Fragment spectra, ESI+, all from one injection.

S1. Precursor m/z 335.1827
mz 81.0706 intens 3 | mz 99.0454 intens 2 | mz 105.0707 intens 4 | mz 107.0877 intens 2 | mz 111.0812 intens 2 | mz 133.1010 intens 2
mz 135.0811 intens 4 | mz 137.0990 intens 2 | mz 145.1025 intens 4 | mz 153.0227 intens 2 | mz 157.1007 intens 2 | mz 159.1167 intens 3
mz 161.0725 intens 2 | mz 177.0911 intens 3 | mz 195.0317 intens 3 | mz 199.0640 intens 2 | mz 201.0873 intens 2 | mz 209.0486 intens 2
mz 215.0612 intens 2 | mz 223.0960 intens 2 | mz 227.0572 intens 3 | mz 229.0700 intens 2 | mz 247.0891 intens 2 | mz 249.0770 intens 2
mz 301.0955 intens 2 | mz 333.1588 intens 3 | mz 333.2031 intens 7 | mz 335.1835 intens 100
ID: Best ion formula, uncertain: C17H28NaO5+. A better scan would help confirm this. Observed at 5.8 min.

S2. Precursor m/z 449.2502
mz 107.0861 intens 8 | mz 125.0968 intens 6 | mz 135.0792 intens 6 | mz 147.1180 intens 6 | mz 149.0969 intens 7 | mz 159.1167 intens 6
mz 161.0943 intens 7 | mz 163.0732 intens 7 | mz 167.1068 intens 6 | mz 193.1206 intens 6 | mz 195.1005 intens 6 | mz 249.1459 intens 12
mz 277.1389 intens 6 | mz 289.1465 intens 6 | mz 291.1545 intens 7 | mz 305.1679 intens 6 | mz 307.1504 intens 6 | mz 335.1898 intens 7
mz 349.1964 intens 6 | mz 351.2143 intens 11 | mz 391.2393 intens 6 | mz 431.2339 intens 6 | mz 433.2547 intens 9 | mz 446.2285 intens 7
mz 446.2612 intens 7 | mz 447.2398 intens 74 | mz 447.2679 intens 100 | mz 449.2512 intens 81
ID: Best ion formula, uncertain: C23H38NaO7+. Observed at 5.9 min.

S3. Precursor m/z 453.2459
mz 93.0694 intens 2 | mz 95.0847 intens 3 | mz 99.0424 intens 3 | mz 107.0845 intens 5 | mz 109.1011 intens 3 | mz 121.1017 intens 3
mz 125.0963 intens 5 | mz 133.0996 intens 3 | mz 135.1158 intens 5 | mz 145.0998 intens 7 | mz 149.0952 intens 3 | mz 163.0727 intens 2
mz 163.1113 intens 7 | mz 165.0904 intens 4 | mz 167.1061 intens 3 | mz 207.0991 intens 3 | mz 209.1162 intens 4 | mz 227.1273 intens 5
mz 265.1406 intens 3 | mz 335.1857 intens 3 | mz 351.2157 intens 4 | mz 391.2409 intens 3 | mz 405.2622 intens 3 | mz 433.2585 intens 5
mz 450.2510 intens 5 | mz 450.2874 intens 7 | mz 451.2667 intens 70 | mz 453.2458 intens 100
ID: Best ion formula, uncertain: C24H37O8+. This ion alone may not settle the call. Observed at 5.9 min.

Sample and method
Source: Homo sapiens
Mass spectrometer: maXis
Study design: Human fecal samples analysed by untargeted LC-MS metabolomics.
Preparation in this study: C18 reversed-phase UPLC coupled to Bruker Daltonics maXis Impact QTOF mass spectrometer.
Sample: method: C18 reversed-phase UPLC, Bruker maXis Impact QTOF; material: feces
Dataset: ONR - Human- QTOF
Accession: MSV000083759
